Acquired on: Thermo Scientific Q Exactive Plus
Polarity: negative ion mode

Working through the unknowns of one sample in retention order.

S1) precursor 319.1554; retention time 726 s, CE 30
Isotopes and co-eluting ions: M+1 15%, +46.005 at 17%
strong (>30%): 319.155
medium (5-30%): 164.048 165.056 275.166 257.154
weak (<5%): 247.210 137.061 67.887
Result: Tentatively a Zearalenol, CC1CCCC(O)CCCC=Cc2cc(O)cc(O)c2C(=O)O1 (C18H24O5, [M-H]-). Confidence 0.52.
Structure candidates for C18H24O5 [M-H]-, most likely first: 0.52 a Zearalenol, CC1CCCC(O)CCCC=Cc2cc(O)cc(O)c2C(=O)O1; 0.48 none of these
Fragment ions: m/z 137.061 C8H9O2-; m/z 164.048 C9H8O3-•; m/z 165.056 C9H9O3-; m/z 257.154 C17H21O2- loss of CH2O3; m/z 275.166 C17H23O3- loss of CO2; m/z 319.155 precursor

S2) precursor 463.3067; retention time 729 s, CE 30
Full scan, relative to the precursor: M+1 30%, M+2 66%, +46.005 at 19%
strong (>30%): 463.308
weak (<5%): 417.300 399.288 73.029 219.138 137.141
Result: Best ion formula, uncertain: C27H43O6-. Confidence 0.55.
Fragment ions: m/z 73.029 C3H5O2-; m/z 219.138 C14H19O2-; m/z 417.300 C26H41O4- loss of CH2O2; m/z 463.308 precursor

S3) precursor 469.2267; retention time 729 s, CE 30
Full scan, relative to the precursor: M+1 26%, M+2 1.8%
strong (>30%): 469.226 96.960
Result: Best ion formula, uncertain: C24H37O7S-. This ion alone may not settle the call. Confidence 0.75.
Fragment ions: m/z 96.960 HO4S-; m/z 469.226 precursor

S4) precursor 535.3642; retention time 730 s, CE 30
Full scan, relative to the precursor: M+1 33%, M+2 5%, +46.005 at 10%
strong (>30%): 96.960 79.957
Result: Best ion formula, uncertain: C31H51O7-. A better scan would help confirm this.

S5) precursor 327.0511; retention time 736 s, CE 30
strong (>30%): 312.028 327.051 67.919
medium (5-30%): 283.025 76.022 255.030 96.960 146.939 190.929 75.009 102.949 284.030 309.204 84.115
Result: C17H11O7-; most likely C17H12O7 as [M-H]-. No structure assigned. Confidence 0.85. The spectrum may be mixed.
Structure candidates for C17H12O7 [M-H]-, most likely first: 0.11 COc1cc(-c2coc3cc4c(c(O)c3c2=O)OCO4)ccc1O; 0.07 COc1c(-c2ccc3c(c2)OCO3)oc2cc(O)cc(O)c2c1=O; 0.05 5,3'-Dihydroxy-2'-methoxy-6,7-methylenedioxyisoflavone, COc1c(O)cccc1-c1coc2cc3c(c(O)c2c1=O)OCO3; 0.77 none of these
Fragment ions: m/z 75.009 C2H3O3-; m/z 327.051 precursor

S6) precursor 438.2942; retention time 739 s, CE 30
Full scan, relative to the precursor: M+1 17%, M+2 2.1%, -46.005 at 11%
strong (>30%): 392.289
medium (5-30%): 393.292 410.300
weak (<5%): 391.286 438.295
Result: Composition C25H41O6-; not identified further. What was isolated is the M+1 isotope of that ion.

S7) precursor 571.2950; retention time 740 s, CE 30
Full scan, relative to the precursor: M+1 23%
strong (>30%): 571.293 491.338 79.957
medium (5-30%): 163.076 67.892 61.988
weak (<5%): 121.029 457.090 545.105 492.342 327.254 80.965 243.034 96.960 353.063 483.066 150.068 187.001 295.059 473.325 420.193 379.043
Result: Precursor loses SO3 to 491.338. Candidate ion formulas, none certain: C23H48N4O8PS- 0.22.

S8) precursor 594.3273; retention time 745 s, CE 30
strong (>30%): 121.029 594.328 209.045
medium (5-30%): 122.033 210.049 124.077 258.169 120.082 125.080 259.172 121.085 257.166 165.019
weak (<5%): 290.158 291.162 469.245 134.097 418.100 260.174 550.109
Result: No annotation. The spectrum may be mixed.

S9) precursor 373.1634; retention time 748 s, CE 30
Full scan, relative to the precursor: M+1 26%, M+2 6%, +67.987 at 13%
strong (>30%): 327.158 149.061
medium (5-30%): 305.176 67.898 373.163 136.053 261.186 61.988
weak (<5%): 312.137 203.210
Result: Best ion formula, uncertain: C19H26NaO6-. This ion alone may not settle the call. Confidence 0.81.
Fragment ions: m/z 136.053 C8H8O2-•; m/z 149.061 C9H9O2-; m/z 261.186 C17H25O2-; m/z 305.176 C18H25O4- loss of CHNaO2; m/z 327.158 C18H24NaO4- loss of CH2O2; m/z 373.163 precursor

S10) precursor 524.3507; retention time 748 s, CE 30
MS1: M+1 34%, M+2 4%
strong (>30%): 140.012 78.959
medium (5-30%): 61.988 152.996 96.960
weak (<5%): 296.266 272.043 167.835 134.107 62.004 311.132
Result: Candidate ion formulas, none certain: C29H51NO5P- 0.31.

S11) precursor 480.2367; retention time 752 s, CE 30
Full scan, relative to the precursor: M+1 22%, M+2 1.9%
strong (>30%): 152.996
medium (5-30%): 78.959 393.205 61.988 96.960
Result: C21H39NO9P-; most likely C21H40NO9P as [M-H]-. No structure assigned. Class: Glycerophospholipids. Confidence 0.99.
Fragment ions: m/z 78.959 O3P-; m/z 152.996 C3H6O5P-; m/z 393.205 C18H34O7P- loss of C3H5NO2

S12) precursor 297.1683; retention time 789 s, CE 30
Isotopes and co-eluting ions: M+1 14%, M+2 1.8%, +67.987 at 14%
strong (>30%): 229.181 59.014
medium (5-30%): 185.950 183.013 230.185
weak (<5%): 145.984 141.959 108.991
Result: C14H26NaO5-; most likely C13H26O3 as [M-H+HCOONa]-. No structure assigned. This ion alone may not settle the call. Confidence 0.78.
Fragment ions: m/z 59.014 C2H3O2-; m/z 229.181 C13H25O3- loss of CHNaO2

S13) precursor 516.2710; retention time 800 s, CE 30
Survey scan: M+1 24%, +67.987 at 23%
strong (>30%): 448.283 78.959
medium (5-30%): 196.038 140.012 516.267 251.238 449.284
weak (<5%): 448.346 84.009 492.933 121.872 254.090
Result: A weak lead: LPE O-17:2, C22H44NO6P, [M-H+HCOONa]-. This ion alone may not settle the call. Confidence 0.53.
Fragment ions: m/z 78.959 O3P-; m/z 251.238 C17H31O-; m/z 448.283 C22H43NO6P- loss of CHNaO2; m/z 516.267 precursor

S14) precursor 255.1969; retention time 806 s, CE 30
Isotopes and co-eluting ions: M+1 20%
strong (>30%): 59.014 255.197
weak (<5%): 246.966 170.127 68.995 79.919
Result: C15H27O3-; most likely C15H28O3 as [M-H]-. No structure assigned. Confidence 0.71.
Structure candidates for C15H28O3 [M-H]-, most likely first: 0.14 CC1CCC(CCCC(C)(O)CC(=O)O)C1(C)C; 0.86 none of these
Fragment ions: m/z 59.014 C2H3O2-; m/z 255.197 precursor

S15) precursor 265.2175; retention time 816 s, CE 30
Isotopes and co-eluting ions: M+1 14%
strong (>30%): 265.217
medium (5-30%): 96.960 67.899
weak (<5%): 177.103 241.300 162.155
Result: Best ion formula, uncertain: C17H29O2-. May be an in-source fragment.
